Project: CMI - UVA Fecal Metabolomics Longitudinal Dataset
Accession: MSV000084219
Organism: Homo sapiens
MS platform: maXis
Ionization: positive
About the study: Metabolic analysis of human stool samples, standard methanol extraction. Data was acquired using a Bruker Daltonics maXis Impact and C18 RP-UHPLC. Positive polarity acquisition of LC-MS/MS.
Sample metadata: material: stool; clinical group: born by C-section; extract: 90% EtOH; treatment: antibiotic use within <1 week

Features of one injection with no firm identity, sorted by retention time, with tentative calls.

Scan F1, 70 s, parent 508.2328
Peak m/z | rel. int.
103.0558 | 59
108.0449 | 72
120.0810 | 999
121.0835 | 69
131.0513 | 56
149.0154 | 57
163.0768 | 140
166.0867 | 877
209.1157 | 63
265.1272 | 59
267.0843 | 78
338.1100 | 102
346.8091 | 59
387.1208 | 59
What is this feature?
By mass alone: 120.0810 C8H10N+, 108.0449 C6H6NO+.

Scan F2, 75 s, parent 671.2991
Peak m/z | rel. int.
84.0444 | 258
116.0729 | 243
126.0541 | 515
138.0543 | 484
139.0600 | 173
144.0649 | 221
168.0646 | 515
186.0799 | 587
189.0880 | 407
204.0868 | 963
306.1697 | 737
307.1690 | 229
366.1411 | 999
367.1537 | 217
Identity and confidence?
Ion formula probably C26H47N4O16+. Estimated probability 0.60.
Peaks:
- m/z 366.1411 C14H24NO10+
- m/z 204.0868 C8H14NO5+
- m/z 189.0880 C7H13N2O4+
- m/z 186.0799 C11H10N2O+•
- m/z 168.0646 C6H8N4O2+•
- m/z 138.0543 C5H6N4O+•
- m/z 126.0541 C4H6N4O+•
- m/z 84.0444 C4H6NO+

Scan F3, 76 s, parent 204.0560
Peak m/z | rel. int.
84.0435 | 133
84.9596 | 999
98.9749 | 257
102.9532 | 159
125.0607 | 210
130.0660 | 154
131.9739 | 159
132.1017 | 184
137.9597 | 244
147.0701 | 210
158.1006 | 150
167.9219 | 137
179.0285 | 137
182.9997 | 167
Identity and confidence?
By mass alone: 125.0607 C7H9O2+.

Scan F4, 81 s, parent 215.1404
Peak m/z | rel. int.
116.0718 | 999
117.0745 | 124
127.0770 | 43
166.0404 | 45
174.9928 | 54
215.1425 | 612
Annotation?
Candidate ion formulas, none certain: C10H19N2O3+, score 0.16. By mass alone: 116.0718 C5H10NO2+.

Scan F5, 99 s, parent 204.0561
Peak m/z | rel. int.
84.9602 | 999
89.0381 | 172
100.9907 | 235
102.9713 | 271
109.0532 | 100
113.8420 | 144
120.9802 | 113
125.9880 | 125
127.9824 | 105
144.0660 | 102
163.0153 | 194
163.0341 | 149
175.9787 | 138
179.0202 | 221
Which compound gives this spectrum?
By mass alone: 144.0660 C6H10NO3+, 89.0381 C7H5+.

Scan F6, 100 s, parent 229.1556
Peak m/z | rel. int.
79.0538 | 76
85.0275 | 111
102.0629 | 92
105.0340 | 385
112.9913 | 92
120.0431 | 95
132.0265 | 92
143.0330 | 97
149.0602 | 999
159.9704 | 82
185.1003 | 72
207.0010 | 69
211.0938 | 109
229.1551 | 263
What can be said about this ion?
By mass alone: 79.0538 C6H7+.

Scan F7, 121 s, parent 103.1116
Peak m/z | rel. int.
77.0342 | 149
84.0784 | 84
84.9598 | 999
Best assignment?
Ion C6H15O+, likely [M+H]+ of C6H14O; structure open. Some main peaks are unassigned, so the spectrum may be mixed.

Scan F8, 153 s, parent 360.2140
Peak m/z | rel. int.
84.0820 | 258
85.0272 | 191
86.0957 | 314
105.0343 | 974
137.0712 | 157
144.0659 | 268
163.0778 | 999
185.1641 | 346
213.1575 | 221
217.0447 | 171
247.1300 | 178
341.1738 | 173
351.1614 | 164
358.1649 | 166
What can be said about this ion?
By mass alone: 144.0659 C6H10NO3+, 84.0820 C5H10N+.

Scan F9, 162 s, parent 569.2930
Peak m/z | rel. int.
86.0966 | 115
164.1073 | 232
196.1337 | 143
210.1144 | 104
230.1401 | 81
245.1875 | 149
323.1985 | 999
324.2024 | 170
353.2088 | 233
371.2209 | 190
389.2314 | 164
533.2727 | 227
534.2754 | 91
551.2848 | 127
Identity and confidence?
Precursor loses 2 H2O to 533.2727, C12H20O10 to 245.1875. By mass alone: 86.0966 C5H12N+.

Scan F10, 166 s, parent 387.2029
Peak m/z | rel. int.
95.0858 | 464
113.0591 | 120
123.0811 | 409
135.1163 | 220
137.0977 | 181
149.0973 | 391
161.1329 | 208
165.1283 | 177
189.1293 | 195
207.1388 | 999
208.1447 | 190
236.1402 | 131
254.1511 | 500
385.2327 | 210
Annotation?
Ion C19H31O8+, likely [M+H]+ of C19H30O8; structure open. Estimated probability 0.88.
Peaks:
- m/z 254.1511 C14H22O4+•
- m/z 236.1402 C14H20O3+•
- m/z 207.1388 C13H19O2+
- m/z 165.1283 C11H17O+
- m/z 161.1329 C12H17+
- m/z 149.0973 C10H13O+
- m/z 135.1163 C10H15+
- m/z 123.0811 C8H11O+
- m/z 113.0591 C6H9O2+
- m/z 95.0858 C7H11+
Possible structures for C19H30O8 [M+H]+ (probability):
- Macarangioside D, CC(C=CC1C(CO)=CC(=O)CC1(C)C)OC1OC(CO)C(O)C(O)C1O 0.11
- CC1=CC(=O)CC(C)(C)C1=CC(O)C(C)OC1OC(CO)C(O)C(O)C1O 0.07
- CC1=CC(=O)CC(C)(C)C1C=CC(CO)OC1OC(CO)C(O)C(O)C1O 0.06
- CC1=C(C=CC(C)OC2OC(CO)C(O)C(O)C2O)C(C)(C)C(O)C(=O)C1 0.03
- not listed 0.73

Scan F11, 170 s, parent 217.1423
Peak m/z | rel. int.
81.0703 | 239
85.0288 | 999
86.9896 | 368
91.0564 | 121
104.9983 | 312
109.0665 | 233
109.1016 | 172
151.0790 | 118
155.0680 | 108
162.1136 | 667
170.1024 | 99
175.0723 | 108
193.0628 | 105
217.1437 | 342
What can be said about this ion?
By mass alone: 162.1136 C7H16NO3+, 109.1016 C8H13+, 85.0288 C4H5O2+, 81.0703 C6H9+.

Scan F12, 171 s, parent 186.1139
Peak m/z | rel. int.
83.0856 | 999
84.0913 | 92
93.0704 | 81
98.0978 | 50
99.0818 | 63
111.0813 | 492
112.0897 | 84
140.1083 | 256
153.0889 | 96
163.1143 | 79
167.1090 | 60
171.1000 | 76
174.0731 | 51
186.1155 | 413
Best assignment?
Ion C9H16NO3+, likely [M+H]+ of C9H15NO3; structure open. Estimated probability 0.84.
Peaks:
- m/z 140.1083 C8H14NO+
- m/z 111.0813 C7H11O+
- m/z 93.0704 C7H9+
- m/z 83.0856 C6H11+

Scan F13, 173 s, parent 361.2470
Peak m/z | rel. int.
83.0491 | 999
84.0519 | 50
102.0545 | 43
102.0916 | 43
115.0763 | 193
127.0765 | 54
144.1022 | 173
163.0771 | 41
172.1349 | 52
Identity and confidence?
By mass alone: 127.0765 C7H11O2+, 115.0763 C6H11O2+.

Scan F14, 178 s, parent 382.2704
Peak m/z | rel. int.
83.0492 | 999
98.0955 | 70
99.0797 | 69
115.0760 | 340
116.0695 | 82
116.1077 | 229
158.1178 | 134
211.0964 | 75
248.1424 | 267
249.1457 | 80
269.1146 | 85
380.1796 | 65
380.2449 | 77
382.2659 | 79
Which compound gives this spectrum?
By mass alone: 116.1077 C6H14NO+, 115.0760 C6H11O2+.

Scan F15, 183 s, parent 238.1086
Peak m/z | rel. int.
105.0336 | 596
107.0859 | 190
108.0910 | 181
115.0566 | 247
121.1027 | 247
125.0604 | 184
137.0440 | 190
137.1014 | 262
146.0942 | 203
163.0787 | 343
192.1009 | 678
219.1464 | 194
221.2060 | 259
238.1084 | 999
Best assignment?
Ion formula probably C12H16NO4+.

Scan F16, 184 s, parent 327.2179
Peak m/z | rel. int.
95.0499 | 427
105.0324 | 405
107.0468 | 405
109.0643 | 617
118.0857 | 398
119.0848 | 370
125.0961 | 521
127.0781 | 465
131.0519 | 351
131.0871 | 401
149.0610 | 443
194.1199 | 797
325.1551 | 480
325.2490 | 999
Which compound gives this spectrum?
Ion formula probably C18H31O5+. Some main peaks are unassigned, so the spectrum may be mixed.

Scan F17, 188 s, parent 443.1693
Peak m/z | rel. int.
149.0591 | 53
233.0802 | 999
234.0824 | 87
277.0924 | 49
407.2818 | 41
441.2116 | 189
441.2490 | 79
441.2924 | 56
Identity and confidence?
Ion formula probably C22H28NaO8+. Estimated probability 0.85.
Peaks:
- m/z 277.0924 C11H17O8+

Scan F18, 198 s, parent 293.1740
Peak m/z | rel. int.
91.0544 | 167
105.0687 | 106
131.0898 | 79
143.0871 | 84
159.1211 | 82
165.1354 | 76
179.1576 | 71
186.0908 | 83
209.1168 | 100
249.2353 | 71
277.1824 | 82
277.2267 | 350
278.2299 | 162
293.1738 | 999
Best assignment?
By mass alone: 91.0544 C7H7+.

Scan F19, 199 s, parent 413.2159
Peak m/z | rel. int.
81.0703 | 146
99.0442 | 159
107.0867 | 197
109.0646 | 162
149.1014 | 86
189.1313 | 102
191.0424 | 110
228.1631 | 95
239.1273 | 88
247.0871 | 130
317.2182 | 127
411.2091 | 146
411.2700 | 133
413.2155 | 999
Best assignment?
Ion formula probably C19H34NaO8+. Another ion of the same compound would help confirm this.

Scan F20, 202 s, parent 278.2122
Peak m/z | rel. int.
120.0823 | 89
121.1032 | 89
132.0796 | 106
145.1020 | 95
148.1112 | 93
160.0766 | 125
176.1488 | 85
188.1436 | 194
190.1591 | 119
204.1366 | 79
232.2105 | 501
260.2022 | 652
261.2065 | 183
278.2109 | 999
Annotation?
Ion C17H28NO2+, likely [M+H]+ of C17H27NO2; structure open.

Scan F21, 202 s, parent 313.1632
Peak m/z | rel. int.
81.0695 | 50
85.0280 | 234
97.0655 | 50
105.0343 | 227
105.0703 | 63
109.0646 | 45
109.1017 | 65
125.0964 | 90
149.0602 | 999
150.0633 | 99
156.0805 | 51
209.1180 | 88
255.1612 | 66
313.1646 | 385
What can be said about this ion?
Ion C14H26NaO6+, likely [M+Na]+ of C14H26O6; structure open. Another ion of the same compound would help confirm this. Estimated probability 0.84.
Peaks:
- m/z 313.1646 C14H26NaO6+ (precursor)
- m/z 255.1612 C14H23O4+
- m/z 209.1180 C12H17O3+
- m/z 149.0602 C9H9O2+
- m/z 125.0964 C8H13O+
- m/z 109.1017 C8H13+
- m/z 109.0646 C7H9O+
- m/z 105.0703 C8H9+
- m/z 105.0343 C7H5O+
- m/z 97.0655 C6H9O+
- m/z 85.0280 C4H5O2+
- m/z 81.0695 C6H9+

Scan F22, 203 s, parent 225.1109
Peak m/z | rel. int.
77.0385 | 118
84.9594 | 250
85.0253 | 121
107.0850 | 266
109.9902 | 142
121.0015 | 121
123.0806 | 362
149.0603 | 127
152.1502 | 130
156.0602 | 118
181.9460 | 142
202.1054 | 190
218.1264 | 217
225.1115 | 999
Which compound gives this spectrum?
Composition C10H18NaO4+; not identified further. Another ion of the same compound would help confirm this. Some main peaks are unassigned, so the spectrum may be mixed.

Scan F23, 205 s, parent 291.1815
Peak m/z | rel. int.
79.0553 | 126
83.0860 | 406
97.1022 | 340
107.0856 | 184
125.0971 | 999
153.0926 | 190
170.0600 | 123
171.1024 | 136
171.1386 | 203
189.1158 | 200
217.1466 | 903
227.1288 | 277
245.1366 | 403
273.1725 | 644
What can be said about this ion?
Ion C14H27O6+, likely [M+H]+ of C14H26O6; structure open.

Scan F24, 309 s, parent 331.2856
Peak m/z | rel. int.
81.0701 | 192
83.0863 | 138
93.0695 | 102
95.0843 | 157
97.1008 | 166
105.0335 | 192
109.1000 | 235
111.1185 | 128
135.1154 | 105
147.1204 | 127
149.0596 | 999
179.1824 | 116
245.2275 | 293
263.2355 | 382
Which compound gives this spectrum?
Composition C19H39O4+; not identified further.

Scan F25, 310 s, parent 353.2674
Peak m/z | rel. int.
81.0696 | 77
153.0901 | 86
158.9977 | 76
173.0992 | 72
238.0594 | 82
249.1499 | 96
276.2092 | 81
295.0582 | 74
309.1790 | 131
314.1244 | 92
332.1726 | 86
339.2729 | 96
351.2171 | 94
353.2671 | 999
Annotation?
Ion formula probably C19H38NaO4+. Another ion of the same compound would help confirm this.

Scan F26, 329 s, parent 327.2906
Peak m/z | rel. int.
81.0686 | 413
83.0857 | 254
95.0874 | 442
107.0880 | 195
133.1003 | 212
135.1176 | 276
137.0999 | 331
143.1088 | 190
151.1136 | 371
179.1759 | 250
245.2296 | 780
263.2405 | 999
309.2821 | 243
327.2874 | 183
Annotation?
Composition C20H39O3+; not identified further. A better scan would help confirm this. Some main peaks are unassigned, so the spectrum may be mixed.

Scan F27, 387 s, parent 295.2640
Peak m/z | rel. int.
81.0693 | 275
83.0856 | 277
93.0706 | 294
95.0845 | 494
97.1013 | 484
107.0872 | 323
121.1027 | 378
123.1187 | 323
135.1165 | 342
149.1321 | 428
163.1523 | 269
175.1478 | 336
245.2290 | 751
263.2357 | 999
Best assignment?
Composition C19H35O2+; not identified further.

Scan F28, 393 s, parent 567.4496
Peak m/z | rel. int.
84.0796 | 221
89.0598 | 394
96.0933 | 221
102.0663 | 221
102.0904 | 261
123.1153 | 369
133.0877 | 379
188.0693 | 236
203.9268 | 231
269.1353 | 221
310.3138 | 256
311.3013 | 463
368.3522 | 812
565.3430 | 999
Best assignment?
By mass alone: 102.0663 C3H8N3O+, 89.0598 C4H9O2+.

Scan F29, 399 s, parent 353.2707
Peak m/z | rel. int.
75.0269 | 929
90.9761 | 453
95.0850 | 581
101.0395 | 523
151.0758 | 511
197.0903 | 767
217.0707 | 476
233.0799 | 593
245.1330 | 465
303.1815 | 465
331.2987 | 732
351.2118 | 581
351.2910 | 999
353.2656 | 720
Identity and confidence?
By mass alone: 101.0395 C8H5+, 95.0850 C7H11+.
